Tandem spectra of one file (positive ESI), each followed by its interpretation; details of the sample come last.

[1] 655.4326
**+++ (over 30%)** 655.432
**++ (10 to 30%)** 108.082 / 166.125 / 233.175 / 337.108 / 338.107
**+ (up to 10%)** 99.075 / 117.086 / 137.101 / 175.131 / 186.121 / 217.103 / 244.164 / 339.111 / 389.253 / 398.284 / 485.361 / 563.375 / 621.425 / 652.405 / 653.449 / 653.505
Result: Tentative composition C36H65KNaO6+. This ion alone may not settle the call. Retention 5.8 min.

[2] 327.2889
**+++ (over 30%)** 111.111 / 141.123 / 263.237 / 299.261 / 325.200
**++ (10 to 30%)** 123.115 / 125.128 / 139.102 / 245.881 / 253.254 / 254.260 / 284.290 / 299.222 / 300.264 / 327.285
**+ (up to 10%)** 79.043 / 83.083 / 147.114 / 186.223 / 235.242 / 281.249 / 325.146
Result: Ion formula C20H39O3+; adduct and structure open. A better scan would help confirm this. Retention 5.5 min.

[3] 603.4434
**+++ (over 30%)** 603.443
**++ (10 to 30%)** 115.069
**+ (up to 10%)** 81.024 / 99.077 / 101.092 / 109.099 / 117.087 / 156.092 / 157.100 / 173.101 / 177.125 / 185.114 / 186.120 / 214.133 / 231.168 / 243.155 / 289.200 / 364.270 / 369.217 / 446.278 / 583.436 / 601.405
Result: Ion formula C31H64NaO9+; adduct and structure open. This ion alone may not settle the call. Retention 5.5 min.

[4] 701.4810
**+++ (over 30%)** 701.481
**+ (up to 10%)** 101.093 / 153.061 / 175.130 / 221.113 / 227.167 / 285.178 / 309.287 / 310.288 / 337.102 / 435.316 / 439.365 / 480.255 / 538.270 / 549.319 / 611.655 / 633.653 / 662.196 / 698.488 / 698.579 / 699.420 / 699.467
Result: Tentative composition C36H70NaO11+. A better scan would help confirm this. Retention 5.5 min.

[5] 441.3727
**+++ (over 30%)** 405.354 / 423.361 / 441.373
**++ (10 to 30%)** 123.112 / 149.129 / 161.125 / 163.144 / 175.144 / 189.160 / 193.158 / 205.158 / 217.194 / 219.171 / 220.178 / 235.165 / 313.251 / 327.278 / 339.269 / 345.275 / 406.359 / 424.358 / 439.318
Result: Neutral losses: H2O to 423.361. Fragments: 423.361 C30H47O+, 405.354 C30H45+. Ion formula C30H49O2+; adduct and structure open. Retention 5.5 min.

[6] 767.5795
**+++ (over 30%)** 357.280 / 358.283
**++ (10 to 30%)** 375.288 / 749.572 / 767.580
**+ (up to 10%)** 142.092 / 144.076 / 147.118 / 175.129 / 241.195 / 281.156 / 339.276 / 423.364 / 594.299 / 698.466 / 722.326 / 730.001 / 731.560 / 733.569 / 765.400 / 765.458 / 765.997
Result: C48H79O7+; most likely C48H78O7 as [M+H]+. No structure assigned. (p = 0.81). Retention 5.8 min.
Structure candidates for C48H78O7 [M+H]+, most likely first: CC(CCC(=O)OC1CCC2(C)C(C1)CC(O)C1C2CCC2(C)C(C(C)CCC(=O)O)CCC12)C1CCC2C3C(O)CC4CC(O)CCC4(C)C3CCC12C 0.14; CC(CCC(=O)OC1CCC2(C)C(CCC3C2CC(O)C2(C)C(C(C)CCC(=O)O)CCC32)C1)C1CCC2C3CCC4CC(O)CCC4(C)C3CC(O)C12C 0.06; CC(CCC(=O)OC(=O)CCC(C)C1CCC2C3C(O)CC4CC(O)CCC4(C)C3CCC12C)C1CCC2C3C(O)CC4CC(O)CCC4(C)C3CCC12C 0.05; not listed 0.75

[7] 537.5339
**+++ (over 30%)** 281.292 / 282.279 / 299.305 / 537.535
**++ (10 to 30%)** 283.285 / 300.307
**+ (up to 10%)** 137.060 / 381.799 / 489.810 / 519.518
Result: [M+H]+ of C34H68N2O2; a weak lead is N-[2-(hexadecanoylamino)ethyl]hexadecanamide, CCCCCCCCCCCCCCCC(=O)NCCNC(=O)CCCCCCCCCCCCCCC or something close to it. (p = 0.64). Retention 5.9 min.
Structure candidates for C34H68N2O2 [M+H]+, most likely first: N-[2-(hexadecanoylamino)ethyl]hexadecanamide, CCCCCCCCCCCCCCCC(=O)NCCNC(=O)CCCCCCCCCCCCCCC 0.64; not listed 0.36

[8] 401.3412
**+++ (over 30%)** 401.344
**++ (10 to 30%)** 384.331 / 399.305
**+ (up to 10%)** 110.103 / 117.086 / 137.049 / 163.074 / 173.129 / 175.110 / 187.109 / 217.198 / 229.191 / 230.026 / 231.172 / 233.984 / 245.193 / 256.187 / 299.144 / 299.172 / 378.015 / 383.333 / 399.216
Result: Fragments: 383.333 C27H43O+, 163.074 C10H11O2+. Tentative composition C27H45O2+. Retention 5.8 min.

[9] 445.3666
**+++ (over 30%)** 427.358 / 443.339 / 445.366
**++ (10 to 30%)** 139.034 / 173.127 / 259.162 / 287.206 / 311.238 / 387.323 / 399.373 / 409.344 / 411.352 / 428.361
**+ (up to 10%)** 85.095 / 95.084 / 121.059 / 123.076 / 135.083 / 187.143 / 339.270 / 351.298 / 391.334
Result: Neutral losses: 2 H2O to 409.344, 3 H2O to 391.334. Tentative composition C29H49O3+. Retention 5.6 min.

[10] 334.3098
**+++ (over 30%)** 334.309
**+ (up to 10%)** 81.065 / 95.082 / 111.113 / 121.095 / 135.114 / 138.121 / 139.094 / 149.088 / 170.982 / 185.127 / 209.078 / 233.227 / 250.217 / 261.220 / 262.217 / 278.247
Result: Neutral losses: C4H8 to 278.247. Tentative composition C22H40NO+. Retention 5.5 min.

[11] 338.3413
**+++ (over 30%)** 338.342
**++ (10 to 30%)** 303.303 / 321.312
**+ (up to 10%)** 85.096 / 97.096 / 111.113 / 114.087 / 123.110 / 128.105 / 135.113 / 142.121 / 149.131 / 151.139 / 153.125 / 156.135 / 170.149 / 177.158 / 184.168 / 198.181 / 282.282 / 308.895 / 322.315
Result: Neutral losses: NH3 to 321.312, H2O + NH3 to 303.303. A weak lead: FA 22:1 amide, C22H43NO, [M+H]+. Retention 5.9 min.

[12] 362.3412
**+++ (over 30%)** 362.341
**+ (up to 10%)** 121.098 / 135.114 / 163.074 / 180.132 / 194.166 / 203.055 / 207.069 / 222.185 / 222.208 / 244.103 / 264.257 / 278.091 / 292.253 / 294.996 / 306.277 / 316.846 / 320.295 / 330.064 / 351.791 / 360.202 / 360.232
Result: Neutral losses: C3H6 to 320.295, C4H8 to 306.277. Ion formula C24H44NO+; adduct and structure open. A better scan would help confirm this. Retention 5.8 min.

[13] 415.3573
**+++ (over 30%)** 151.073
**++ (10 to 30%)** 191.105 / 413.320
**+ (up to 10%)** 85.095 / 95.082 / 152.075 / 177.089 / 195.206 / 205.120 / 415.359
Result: Tentative composition C28H47O2+. A better scan would help confirm this. Some main peaks are unassigned, so the spectrum may be mixed. Retention 5.6 min.

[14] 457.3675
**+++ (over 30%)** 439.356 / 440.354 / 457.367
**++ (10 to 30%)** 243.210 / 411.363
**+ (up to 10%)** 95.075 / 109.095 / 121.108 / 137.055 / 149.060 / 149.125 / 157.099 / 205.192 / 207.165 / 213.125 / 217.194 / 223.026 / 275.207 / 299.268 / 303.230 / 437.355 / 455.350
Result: Neutral losses: H2O to 439.356, CH2O2 to 411.363. C30H49O3+; most likely C30H48O3 as [M+H]+. No structure assigned. (p = 0.79). Retention 5.8 min.
Structure candidates for C30H48O3 [M+H]+, most likely first: Polpunonic acid, CC1C(=O)CCC2C1(C)CCC1C2(C)CCC2(C)C3CC(C)(C(=O)O)CCC3(C)CCC12C 0.22; not listed 0.78

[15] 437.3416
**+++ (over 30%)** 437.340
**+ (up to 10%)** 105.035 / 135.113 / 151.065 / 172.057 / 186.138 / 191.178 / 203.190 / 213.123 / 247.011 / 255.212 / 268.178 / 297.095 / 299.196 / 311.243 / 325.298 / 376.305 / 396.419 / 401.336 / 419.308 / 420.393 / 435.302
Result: Tentative composition C30H45O2+. A better scan would help confirm this. Retention 5.7 min.

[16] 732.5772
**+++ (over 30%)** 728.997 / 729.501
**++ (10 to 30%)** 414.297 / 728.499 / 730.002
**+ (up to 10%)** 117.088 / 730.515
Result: C44H78NO7+; most likely C44H77NO7 as [M+H]+. No structure assigned. Some main peaks are unassigned, so the spectrum may be mixed. Retention 5.9 min.

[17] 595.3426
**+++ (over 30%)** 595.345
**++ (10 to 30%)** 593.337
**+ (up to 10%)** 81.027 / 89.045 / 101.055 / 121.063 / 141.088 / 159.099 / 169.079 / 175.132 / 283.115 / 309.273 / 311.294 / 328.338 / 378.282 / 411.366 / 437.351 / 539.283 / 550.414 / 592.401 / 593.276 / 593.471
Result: Tentative composition C30H52NaO10+. This ion alone may not settle the call. Retention 5.6 min.

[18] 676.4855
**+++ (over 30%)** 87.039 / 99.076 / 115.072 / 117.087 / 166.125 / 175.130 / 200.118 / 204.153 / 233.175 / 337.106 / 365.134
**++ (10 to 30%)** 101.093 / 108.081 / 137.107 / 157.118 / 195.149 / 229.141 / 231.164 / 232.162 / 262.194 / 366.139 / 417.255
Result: Small ions: 137.107 C8H13N2+, 108.081 C7H10N+. Retention 5.8 min.

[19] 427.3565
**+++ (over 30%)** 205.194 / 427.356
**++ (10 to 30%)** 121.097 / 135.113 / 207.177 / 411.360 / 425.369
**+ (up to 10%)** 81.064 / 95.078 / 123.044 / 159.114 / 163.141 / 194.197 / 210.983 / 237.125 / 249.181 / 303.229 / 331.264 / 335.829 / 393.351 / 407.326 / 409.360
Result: Peaks explained: 331.264 C22H35O2+, 303.229 C20H31O2+, 249.181 C16H25O2+, 205.194 C15H25+, 159.114 C12H15+, 123.044 C7H7O2+. Tentative composition C29H47O2+. Retention 5.7 min.

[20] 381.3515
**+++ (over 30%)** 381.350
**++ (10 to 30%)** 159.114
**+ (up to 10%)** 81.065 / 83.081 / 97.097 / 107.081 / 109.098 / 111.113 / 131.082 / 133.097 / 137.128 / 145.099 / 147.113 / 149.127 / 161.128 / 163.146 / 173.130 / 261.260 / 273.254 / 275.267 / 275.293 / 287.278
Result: Tentative composition C28H45+. A better scan would help confirm this. Retention 5.8 min.

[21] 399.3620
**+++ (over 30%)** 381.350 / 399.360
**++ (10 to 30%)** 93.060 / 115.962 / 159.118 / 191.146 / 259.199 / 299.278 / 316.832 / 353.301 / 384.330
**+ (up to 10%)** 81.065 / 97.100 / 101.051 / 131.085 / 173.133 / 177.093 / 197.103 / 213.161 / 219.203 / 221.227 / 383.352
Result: Neutral losses: H2O to 381.350. Fragment formulas: 381.350 C28H45+, 221.227 C16H29+, 213.161 C16H21+, 173.133 C13H17+, 131.085 C10H11+, 97.100 C7H13+. Tentative composition C28H47O+. Retention 5.8 min.

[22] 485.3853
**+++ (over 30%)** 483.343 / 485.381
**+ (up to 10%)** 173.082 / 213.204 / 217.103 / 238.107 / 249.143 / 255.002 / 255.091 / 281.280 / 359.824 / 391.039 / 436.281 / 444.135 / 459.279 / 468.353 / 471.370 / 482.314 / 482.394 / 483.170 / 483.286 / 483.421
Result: Tentative composition C26H54NaO6+. This ion alone may not settle the call. Retention 5.7 min.

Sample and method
Sample origin: Homo sapiens
MS platform: maXis
Clinical group: healthy
Material: feces
Data set: DrugMetabolism
